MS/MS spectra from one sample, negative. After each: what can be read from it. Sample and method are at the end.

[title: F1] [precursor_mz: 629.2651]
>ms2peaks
107.4925|102
161.0240|351 "C9H5O3-"
585.2718|999 "C33H37N4O6-"
$$$$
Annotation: Ion formula probably C34H37N4O8-. (p = 0.54). Eluted at 5.5 min. CE 30.
Possible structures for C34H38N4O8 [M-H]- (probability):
  Brassica napus non-fluorescent chlorophyll catabolite 3, C=CC1=C(C)C(Cc2[nH]c(C3c4[nH]c(Cc5[nH]c(C=O)c(C)c5CCO)c(C)c4C(=O)C3C(=O)O)c(CCC(=O)O)c2C)NC1=O: 0.12
  Cittilin A, CCC(C)C1NC(=O)C(N)Cc2ccc(OC)c(c2)-c2cc3cc(c2O)Oc2ccc(cc2)CC(C(=O)O)NC(=O)C(C3)NC1=O: 0.04
  none of these: 0.84

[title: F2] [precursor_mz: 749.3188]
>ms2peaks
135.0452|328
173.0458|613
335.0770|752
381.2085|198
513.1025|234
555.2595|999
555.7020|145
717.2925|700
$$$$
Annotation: Ranked ion formulas (unconfirmed): C41H49O13- (score 0.74, explains 85%). If right, neutral C41H50O13, [M-H]-. Under C41H49O13-: fragment formulas: 717.2925 C40H45O12-, 555.2595 C31H39O9-, 513.1025 C25H21O12-, 335.0770 C16H15O8-, 173.0458 C7H9O5-, 135.0452 C8H7O2-. Eluted at 5.8 min. CE 30.

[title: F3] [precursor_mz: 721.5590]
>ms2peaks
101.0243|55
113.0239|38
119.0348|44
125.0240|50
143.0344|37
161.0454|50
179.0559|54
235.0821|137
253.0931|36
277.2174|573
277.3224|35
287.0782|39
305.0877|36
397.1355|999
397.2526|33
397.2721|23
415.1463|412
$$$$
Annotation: By mass alone: 161.0454 C6H9O5-, 101.0243 C4H5O3-. The spectrum may be mixed. Eluted at 6.2 min. CE 30.

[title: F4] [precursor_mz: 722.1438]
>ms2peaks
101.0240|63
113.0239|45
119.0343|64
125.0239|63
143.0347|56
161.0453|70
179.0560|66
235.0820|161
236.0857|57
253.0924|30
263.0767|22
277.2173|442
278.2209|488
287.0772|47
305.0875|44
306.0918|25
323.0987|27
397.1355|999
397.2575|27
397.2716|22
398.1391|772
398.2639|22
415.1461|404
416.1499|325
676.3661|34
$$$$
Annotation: By mass alone: 161.0453 C6H9O5-, 143.0347 C6H7O4-, 101.0240 C4H5O3-. The spectrum may be mixed. Eluted at 6.2 min. CE 30.

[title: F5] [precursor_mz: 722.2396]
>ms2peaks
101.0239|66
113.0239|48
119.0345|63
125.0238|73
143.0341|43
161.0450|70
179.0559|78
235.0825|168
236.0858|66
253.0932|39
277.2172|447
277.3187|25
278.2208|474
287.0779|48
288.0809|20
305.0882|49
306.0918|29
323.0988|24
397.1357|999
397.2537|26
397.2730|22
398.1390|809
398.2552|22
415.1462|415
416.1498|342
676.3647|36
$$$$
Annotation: By mass alone: 101.0239 C4H5O3-. Ranked ion formulas (unconfirmed): C36H40N3O11S- (score 0.14, explains 98%). The spectrum may be mixed. Eluted at 6.3 min. CE 30.

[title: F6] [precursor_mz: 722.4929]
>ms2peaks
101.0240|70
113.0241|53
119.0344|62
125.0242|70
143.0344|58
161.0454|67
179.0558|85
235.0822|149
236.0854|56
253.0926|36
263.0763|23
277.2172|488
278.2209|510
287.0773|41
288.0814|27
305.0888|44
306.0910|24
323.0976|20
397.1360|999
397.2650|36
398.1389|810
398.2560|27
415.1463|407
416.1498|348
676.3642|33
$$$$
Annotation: By mass alone: 161.0454 C6H9O5-, 125.0242 C6H5O3-, 113.0241 C5H5O3-, 101.0240 C4H5O3-. The spectrum may be mixed. Eluted at 6.3 min. CE 30.

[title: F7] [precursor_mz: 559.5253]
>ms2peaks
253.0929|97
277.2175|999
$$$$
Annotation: Reads as multiply charged ion. Another ion of the same compound would help confirm this. (p = 0.90) The spectrum may be mixed. Eluted at 6.5 min. CE 30.

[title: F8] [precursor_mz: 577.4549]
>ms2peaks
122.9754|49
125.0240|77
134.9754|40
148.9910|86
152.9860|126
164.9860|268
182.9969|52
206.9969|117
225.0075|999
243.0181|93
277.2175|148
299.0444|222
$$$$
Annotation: Reads as multiply charged ion. Another ion of the same compound would help confirm this. (p = 0.90) The spectrum may be mixed. Eluted at 6.7 min. CE 30.

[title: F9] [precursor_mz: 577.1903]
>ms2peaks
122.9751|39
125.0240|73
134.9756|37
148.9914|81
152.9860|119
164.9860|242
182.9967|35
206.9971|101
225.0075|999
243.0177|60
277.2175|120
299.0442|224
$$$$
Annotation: By mass alone: 125.0240 C6H5O3-. Ranked ion formulas (unconfirmed): C24H37N2O10S2- (score 0.37, explains 100%). The spectrum may be mixed. Eluted at 6.8 min. CE 30.

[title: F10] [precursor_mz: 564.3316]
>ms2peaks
242.0804|34
279.2332|999 "C18H31O2-"
279.3380|51
504.3108|39
$$$$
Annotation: Likely the lipid LPC 18:2 (C26H50NO7P, [M+HCOO]-). (p = 0.72). Eluted at 6.9 min. CE 30.

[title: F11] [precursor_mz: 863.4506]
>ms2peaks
135.0466|60
152.9955|367 "C3H6O5P-"
171.0066|51 "C3H8O6P-"
173.0447|121 "C7H9O5-"
179.0346|123 "C9H7O4-"
335.0778|39
431.2196|999 "C21H36O7P-"
527.3062|39
701.3553|464 "C35H59O10P2-"
$$$$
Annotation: Ion formula probably C42H73O14P2-. (p = 0.74) The spectrum may be mixed. Eluted at 7.0 min. CE 30.

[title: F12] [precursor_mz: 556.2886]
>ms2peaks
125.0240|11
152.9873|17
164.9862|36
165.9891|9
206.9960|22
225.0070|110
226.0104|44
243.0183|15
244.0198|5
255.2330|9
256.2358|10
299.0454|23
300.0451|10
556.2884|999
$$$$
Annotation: Ion C25H47O11S-, likely [M-H]- of C25H48O11S; structure open. The selected precursor is its M+1 isotope peak. (p = 0.92). Eluted at 7.4 min. CE 30.

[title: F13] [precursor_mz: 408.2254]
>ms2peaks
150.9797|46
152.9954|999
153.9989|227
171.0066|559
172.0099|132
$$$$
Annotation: Likely the lipid LPA 16:1 (C19H37O7P, [M-H]-). The selected precursor is its M+1 isotope peak. (p = 0.78). Eluted at 7.5 min. CE 30.

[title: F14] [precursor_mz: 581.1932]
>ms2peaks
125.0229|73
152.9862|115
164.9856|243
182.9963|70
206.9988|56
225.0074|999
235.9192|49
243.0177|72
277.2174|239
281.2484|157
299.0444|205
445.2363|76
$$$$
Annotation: Ranked ion formulas (unconfirmed): C25H33N4O10S- (score 0.10, explains 89%). The spectrum may be mixed. Eluted at 7.6 min. CE 30.

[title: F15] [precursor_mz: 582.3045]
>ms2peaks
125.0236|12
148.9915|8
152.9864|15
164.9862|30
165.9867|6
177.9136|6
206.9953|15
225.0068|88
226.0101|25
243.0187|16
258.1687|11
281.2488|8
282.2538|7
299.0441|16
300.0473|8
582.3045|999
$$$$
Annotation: A weak lead: SQMG 18:1, C27H50O11S, [M-H]-. The selected precursor is its M+1 isotope peak. (p = 0.53). Eluted at 7.7 min. CE 30.

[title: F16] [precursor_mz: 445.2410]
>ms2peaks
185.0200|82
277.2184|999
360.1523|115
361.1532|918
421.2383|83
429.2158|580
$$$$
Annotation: Ion formula probably C26H37O4S-. Possibly formed in the source. Much of the strong signal is not assigned to this ion. Eluted at 8.1 min. CE 30.

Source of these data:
Sample origin: Ipomoea batatas
Instrument: Shimadzu LCMS-9030
Method: reversed-phase C18, negative mode, Shimadzu LCMS-9030 qTOF
Strain: Jane
Extract: 80% methanol
Material: leaves
Run details: chromatography: Reversed phase; Shim pack Velox C18 (100 x 2.1 mm, 2.7 um)
Data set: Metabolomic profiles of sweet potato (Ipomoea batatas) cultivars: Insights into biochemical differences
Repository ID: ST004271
